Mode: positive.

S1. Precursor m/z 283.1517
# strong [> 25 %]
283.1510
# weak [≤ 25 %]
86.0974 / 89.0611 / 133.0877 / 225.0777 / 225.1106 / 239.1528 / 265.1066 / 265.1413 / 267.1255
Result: Mass differences fit H2O to 265.1413. No confident formula. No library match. Retention 82 s.

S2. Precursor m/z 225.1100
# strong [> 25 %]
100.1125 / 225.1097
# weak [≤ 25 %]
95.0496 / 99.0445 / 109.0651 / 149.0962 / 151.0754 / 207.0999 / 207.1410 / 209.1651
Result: Best ion formula, uncertain: C10H18NaO4+. Retention 83 s.

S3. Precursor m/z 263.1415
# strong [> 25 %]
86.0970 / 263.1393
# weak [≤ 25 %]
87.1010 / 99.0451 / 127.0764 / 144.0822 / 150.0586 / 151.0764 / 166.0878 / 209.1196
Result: Low-mass fragments fit 86.0970 C5H12N+. Possible markers: 86.0970 (leucine or isoleucine immonium). Formula candidates: C11H23N2O3S+ 0.09. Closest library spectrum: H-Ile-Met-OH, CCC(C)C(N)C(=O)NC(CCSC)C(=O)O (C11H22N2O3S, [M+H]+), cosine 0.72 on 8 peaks; too weak to name it. Retention 84 s.

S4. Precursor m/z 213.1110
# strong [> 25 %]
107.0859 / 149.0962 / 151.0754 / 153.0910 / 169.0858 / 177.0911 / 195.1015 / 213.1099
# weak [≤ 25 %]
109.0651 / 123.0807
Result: Mass differences fit H2O to 195.1015, 2 H2O to 177.0911, C2H4O2 to 153.0910, CH2O2 + H2O to 149.0962. Low-mass fragments fit 149.0962 C10H13O+, 109.0651 C7H9O+, 107.0859 C8H11+. No confident formula. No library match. Retention 84 s.

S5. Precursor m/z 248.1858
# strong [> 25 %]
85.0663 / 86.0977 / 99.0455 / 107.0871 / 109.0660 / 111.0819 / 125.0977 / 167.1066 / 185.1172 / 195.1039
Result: Best ion formula, uncertain: C12H26NO4+. This scan alone may not settle the call. Retention 84 s.

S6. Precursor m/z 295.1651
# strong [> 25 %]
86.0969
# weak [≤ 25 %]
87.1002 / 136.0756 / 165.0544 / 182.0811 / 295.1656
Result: Tentatively H-Leu-Tyr-OH, CC(C)CC(N)C(=O)NC(Cc1ccc(O)cc1)C(=O)O or a related isomer (C15H22N2O4, [M+H]+). Likely class: Carboxylic acids and derivatives. Retention 85 s.
Assigned peaks: m/z 86.0969 C5H12N+ | m/z 136.0756 C8H10NO+ | m/z 165.0544 C9H9O3+ | m/z 182.0811 C9H12NO3+ | m/z 295.1656 precursor
Candidates for C15H22N2O4 [M+H]+, with the chance of each: H-Leu-Tyr-OH, CC(C)CC(N)C(=O)NC(Cc1ccc(O)cc1)C(=O)O: 65% | Ile-Tyr, CCC(C)C(N)C(=O)NC(Cc1ccc(O)cc1)C(=O)O: 11% | other: 24%

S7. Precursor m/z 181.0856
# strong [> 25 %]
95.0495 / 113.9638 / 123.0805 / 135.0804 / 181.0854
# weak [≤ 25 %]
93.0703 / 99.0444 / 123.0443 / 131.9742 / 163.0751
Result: Mass differences fit H2O to 163.0751, CH2O2 to 135.0804. Low-mass fragments fit 135.0804 C9H11O+, 123.0443 C7H7O2+, 99.0444 C5H7O2+, 95.0495 C6H7O+, 93.0703 C7H9+. No confident formula. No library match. Retention 85 s.

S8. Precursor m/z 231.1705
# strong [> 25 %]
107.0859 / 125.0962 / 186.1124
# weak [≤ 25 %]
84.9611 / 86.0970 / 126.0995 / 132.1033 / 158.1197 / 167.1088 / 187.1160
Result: C11H23N2O3+; most likely C11H22N2O3 as [M+H]+. No structure assigned. This scan alone may not settle the call. Retention 85 s.
Assigned peaks: m/z 86.0970 C5H12N+ | m/z 107.0859 C8H11+ | m/z 186.1124 C9H16NO3+ (C2H7N lost)

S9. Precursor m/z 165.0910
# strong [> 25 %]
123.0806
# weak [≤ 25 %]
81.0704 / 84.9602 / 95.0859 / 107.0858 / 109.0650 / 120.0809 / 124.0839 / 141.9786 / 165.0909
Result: Formula candidates: C10H13O2+ 0.84. Under C10H13O2+: peaks explained: 109.0650 C7H9O+, 107.0858 C8H11+, 95.0859 C7H11+, 81.0704 C6H9+. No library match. Retention 86 s.

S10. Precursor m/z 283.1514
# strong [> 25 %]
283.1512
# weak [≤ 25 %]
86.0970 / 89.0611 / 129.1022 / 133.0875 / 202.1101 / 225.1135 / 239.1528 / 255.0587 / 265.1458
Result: Low-mass fragments fit 129.1022 C6H13N2O+, 86.0970 C5H12N+. Possible markers: 86.0970 (leucine or isoleucine immonium). No confident formula. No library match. Retention 87 s.

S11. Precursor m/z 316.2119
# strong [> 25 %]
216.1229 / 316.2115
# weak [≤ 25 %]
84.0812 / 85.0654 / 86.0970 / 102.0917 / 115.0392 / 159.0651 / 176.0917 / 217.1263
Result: [M+H]+ of C16H29NO5; best candidate, uncertain: COC(=O)CCC(=O)OCCN1C(C)(C)CC(O)CC1(C)C. Retention 88 s.
Assigned peaks: m/z 84.0812 C5H10N+ | m/z 85.0654 C5H9O+ | m/z 86.0970 C5H12N+ | m/z 102.0917 C5H12NO+ | m/z 115.0392 C5H7O3+ | m/z 159.0651 C7H11O4+ | m/z 176.0917 C7H14NO4+ | m/z 216.1229 C10H18NO4+ | m/z 316.2115 precursor
Candidates for C16H29NO5 [M+H]+, with the chance of each: COC(=O)CCC(=O)OCCN1C(C)(C)CC(O)CC1(C)C: 64% | C=C(CC(=O)OC)OOCCN1C(C)(C)CC(O)CC1(C)C: 6% | COC(=O)CCC(=O)OCCN1C(C)(C)CCC(O)C1(C)C: 3% | other: 27%

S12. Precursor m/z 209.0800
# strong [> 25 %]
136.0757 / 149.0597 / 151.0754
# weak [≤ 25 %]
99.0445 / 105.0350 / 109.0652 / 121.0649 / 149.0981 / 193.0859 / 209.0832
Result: Best ion formula, uncertain: C11H13O4+. Retention 89 s.
Assigned peaks: m/z 99.0445 C5H7O2+ | m/z 109.0652 C7H9O+ | m/z 121.0649 C8H9O+ (C3H4O3 lost) | m/z 149.0597 C9H9O2+ (C2H4O2 lost) | m/z 151.0754 C9H11O2+ (C2H2O2 lost) | m/z 209.0832 precursor

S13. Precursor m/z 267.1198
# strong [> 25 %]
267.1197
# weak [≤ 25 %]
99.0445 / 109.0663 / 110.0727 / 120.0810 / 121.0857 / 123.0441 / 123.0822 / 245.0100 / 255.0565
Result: Low-mass fragments fit 121.0857 C5H13O3+, 99.0445 C5H7O2+. No confident formula. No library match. Retention 90 s.

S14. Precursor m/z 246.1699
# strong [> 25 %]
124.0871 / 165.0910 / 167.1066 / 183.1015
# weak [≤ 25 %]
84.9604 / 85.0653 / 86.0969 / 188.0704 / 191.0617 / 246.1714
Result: The ion is C12H24NO4+. This scan alone may not settle the call. Retention 92 s.
Assigned peaks: m/z 85.0653 C5H9O+ | m/z 86.0969 C5H12N+ | m/z 165.0910 C10H13O2+ (C2H11NO2 lost) | m/z 167.1066 C10H15O2+ (C2H9NO2 lost) | m/z 183.1015 C10H15O3+ (C2H9NO lost) | m/z 246.1714 precursor

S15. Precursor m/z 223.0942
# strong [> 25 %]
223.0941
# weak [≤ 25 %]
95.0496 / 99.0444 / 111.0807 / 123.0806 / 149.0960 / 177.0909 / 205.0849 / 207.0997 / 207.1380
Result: Mass differences fit H2O to 205.0849. Low-mass fragments fit 111.0807 C7H11O+, 99.0444 C5H7O2+, 95.0496 C6H7O+. No confident formula. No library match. Retention 92 s.

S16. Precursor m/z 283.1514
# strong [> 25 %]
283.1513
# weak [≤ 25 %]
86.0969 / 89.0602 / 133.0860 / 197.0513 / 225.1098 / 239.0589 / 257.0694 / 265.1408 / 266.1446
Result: Mass differences fit H2O to 265.1408. Low-mass fragments fit 133.0860 C6H13O3+, 89.0602 C4H9O2+, 86.0969 C5H12N+. No confident formula. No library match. Retention 93 s.

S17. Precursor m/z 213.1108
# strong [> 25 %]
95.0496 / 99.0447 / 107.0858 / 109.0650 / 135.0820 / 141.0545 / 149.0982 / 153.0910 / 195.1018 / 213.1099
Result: Mass differences fit C2H4O2 to 153.0910. Low-mass fragments fit 141.0545 C7H9O3+, 109.0650 C7H9O+, 107.0858 C8H11+, 95.0496 C6H7O+. No confident formula. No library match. Retention 93 s.

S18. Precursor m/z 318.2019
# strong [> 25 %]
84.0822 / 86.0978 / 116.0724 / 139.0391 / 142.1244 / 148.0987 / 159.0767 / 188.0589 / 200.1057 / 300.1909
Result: Best ion formula, uncertain: C14H28N3O5+. This scan alone may not settle the call. Retention 94 s.

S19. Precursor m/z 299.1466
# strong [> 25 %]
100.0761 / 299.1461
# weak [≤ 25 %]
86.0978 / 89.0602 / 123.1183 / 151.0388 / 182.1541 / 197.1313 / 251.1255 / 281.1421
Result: Low-mass fragments fit 100.0761 C5H10NO+, 89.0602 C4H9O2+. No confident formula. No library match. Retention 94 s.

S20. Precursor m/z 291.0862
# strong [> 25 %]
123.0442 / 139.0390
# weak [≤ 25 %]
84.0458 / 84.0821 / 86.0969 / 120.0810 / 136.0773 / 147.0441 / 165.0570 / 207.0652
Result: Low-mass fragments fit 139.0390 C7H7O3+, 123.0442 C7H7O2+, 120.0810 C8H10N+, 86.0969 C5H12N+. Possible markers: 120.0810 (phenylalanine immonium), 86.0969 (leucine or isoleucine immonium). No confident formula. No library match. Retention 94 s.

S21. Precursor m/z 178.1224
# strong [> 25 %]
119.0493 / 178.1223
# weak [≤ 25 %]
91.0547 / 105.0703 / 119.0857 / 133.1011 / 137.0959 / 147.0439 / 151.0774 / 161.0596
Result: The ion is C11H16NO+. This scan alone may not settle the call. Retention 95 s.
Assigned peaks: m/z 91.0547 C7H7+ (C4H9NO lost) | m/z 105.0703 C8H9+ (C3H7NO lost) | m/z 119.0493 C8H7O+ (C3H9N lost) | m/z 119.0857 C9H11+ (C2H5NO lost) | m/z 133.1011 C10H13+ (CH3NO lost) | m/z 137.0959 C9H13O+ (C2H3N lost) | m/z 178.1223 precursor

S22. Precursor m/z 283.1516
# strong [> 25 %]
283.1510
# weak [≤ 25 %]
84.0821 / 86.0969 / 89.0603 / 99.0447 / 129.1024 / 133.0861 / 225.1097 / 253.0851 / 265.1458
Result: Low-mass fragments fit 133.0861 C6H13O3+, 129.1024 C6H13N2O+, 99.0447 C5H7O2+, 89.0603 C4H9O2+, 86.0969 C5H12N+. Possible markers: 133.0861 (polyethylene glycol unit), 89.0603 (polyethylene glycol unit), 86.0969 (leucine or isoleucine immonium). No confident formula. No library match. Retention 101 s.

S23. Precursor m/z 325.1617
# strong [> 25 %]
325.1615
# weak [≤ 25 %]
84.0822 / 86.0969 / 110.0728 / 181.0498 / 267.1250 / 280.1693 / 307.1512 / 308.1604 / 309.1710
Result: Mass differences fit H2O to 307.1512. Low-mass fragments fit 86.0969 C5H12N+. Possible markers: 86.0969 (leucine or isoleucine immonium). No confident formula. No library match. Retention 102 s.

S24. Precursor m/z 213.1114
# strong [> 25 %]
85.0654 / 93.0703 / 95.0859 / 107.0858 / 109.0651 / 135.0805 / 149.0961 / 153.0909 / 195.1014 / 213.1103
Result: Best ion formula, uncertain: C11H17O4+. This scan alone may not settle the call. Retention 103 s.
Assigned peaks: m/z 85.0654 C5H9O+ | m/z 93.0703 C7H9+ | m/z 95.0859 C7H11+ | m/z 107.0858 C8H11+ | m/z 109.0651 C7H9O+ | m/z 135.0805 C9H11O+ (C2H6O3 lost) | m/z 149.0961 C10H13O+ (CH2O2 + H2O lost) | m/z 153.0909 C9H13O2+ (C2H4O2 lost) | m/z 195.1014 C11H15O3+ (H2O lost) | m/z 213.1103 precursor

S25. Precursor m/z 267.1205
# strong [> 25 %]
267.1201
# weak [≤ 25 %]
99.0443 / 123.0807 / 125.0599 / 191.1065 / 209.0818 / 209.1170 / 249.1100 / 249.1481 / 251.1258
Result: Mass differences fit H2O to 249.1100. Low-mass fragments fit 125.0599 C7H9O2+, 99.0443 C5H7O2+. No confident formula. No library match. Retention 104 s.

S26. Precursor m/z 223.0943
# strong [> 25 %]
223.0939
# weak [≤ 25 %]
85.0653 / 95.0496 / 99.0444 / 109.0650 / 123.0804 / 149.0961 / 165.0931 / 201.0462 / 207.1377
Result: Low-mass fragments fit 109.0650 C7H9O+, 99.0444 C5H7O2+, 95.0496 C6H7O+, 85.0653 C5H9O+. No confident formula. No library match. Retention 104 s.

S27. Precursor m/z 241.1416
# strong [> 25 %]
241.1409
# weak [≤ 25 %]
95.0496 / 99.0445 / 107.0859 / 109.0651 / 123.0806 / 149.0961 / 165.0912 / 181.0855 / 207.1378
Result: Low-mass fragments fit 149.0961 C10H13O+. No confident formula. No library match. Retention 105 s.

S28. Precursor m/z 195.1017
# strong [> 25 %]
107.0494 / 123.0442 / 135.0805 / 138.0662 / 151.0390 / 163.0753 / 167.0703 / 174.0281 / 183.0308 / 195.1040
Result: Mass differences fit C2H4 to 167.0703, CH4O to 163.0753, C2H4O2 to 135.0805. Low-mass fragments fit 138.0662 C6H8N3O+, 135.0805 C9H11O+, 123.0442 C7H7O2+, 107.0494 C7H7O+. No confident formula. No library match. Retention 109 s.

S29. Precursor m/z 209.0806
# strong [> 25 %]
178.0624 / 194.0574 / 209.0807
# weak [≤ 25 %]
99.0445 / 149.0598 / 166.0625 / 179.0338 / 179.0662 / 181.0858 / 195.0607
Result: Best ion formula, uncertain: C11H13O4+. Retention 111 s.
Assigned peaks: m/z 99.0445 C5H7O2+ | m/z 149.0598 C9H9O2+ (C2H4O2 lost) | m/z 166.0625 C9H10O3+• | m/z 178.0624 C10H10O3+• | m/z 179.0338 C9H7O4+ (C2H6 lost) | m/z 181.0858 C10H13O3+ (CO lost) | m/z 194.0574 C10H10O4+• | m/z 209.0807 precursor

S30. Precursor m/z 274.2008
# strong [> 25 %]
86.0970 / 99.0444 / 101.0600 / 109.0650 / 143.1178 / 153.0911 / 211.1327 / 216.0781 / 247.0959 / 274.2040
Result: Low-mass fragments fit 101.0600 C5H9O2+, 99.0444 C5H7O2+, 86.0970 C5H12N+. Possible markers: 86.0970 (leucine or isoleucine immonium). No confident formula. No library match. Retention 113 s.

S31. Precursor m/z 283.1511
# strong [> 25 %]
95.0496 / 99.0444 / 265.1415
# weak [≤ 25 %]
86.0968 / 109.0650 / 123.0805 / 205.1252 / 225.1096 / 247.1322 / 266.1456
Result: Mass differences fit H2O to 265.1415. Low-mass fragments fit 99.0444 C5H7O2+, 86.0968 C5H12N+. Possible markers: 86.0968 (leucine or isoleucine immonium). No confident formula. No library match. Retention 117 s.

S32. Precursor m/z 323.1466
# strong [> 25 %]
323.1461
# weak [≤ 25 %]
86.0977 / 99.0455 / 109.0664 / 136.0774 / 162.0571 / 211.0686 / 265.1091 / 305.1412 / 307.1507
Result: No confident formula. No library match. Retention 118 s.

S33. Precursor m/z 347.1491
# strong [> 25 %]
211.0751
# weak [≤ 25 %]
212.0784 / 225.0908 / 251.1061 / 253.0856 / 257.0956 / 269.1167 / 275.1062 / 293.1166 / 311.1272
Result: Tentatively Oc1ccc2cc1-c1cc(ccc1O)CC(O)C(O)CC(O)C(O)C2 or a related isomer (C19H22O6, [M+H]+). Retention 119 s.
Assigned peaks: m/z 211.0751 C14H11O2+ | m/z 225.0908 C15H13O2+ | m/z 251.1061 C17H15O2+ (C2H8O4 lost) | m/z 253.0856 C16H13O3+ (C3H10O3 lost) | m/z 257.0956 C19H13O+ (H10O5 lost) | m/z 269.1167 C17H17O3+ (C2H6O3 lost) | m/z 275.1062 C19H15O2+ (H8O4 lost) | m/z 293.1166 C19H17O3+ (3 H2O lost) | m/z 311.1272 C19H19O4+ (2 H2O lost)
Candidates for C19H22O6 [M+H]+, with the chance of each: Oc1ccc2cc1-c1cc(ccc1O)CC(O)C(O)CC(O)C(O)C2: 35% | Oc1ccc2cc1-c1cc(ccc1O)CC(O)C(O)C(O)CC(O)C2: 11% | other: 54%

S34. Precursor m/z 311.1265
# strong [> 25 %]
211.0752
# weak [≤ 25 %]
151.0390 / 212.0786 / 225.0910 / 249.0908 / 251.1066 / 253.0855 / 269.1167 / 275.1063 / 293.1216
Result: Best ion formula, uncertain: C19H19O4+. This spectrum alone may not be enough to confirm it. Retention 119 s.
Assigned peaks: m/z 151.0390 C8H7O3+ | m/z 211.0752 C14H11O2+ | m/z 225.0910 C15H13O2+ (C4H6O2 lost) | m/z 249.0908 C17H13O2+ (C2H6O2 lost) | m/z 251.1066 C17H15O2+ (C2H4O2 lost) | m/z 253.0855 C16H13O3+ (C3H6O lost) | m/z 269.1167 C17H17O3+ (C2H2O lost) | m/z 275.1063 C19H15O2+ (2 H2O lost)

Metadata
Listed for the study as a whole: Homo sapiens, environmental samples
Mass spectrometer: Orbitrap (Q-Exactive)
Preparation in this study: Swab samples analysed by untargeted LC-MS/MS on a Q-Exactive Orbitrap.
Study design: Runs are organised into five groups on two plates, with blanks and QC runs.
Run details: material: swab
